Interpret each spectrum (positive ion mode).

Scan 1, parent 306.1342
strong (>30%): 167.9937 [C7H6NS2+] 306.1334 [precursor]
medium (5-30%): 55.0550 [C4H7+] 69.0705 [C5H9+] 83.0860 [C6H11+] 97.1015 [C7H13+]
weak (<5%): 57.0707 113.0602
Identity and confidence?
Tentative composition C17H24NS2+. Confidence 0.51. tR 293 s.

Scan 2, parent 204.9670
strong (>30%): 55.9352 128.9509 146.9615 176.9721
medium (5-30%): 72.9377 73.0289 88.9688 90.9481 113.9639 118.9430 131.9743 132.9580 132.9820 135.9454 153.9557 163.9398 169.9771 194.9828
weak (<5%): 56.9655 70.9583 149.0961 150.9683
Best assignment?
Likely inorganic or metal-containing ion. Confidence 0.80. tR 293 s.

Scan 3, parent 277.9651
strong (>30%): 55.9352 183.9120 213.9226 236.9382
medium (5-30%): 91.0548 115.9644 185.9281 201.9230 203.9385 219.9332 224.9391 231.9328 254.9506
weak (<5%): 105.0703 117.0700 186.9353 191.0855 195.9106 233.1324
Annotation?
Likely inorganic or metal-containing ion. Confidence 0.80. tR 294 s.

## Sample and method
Instrument: Q Exactive
Study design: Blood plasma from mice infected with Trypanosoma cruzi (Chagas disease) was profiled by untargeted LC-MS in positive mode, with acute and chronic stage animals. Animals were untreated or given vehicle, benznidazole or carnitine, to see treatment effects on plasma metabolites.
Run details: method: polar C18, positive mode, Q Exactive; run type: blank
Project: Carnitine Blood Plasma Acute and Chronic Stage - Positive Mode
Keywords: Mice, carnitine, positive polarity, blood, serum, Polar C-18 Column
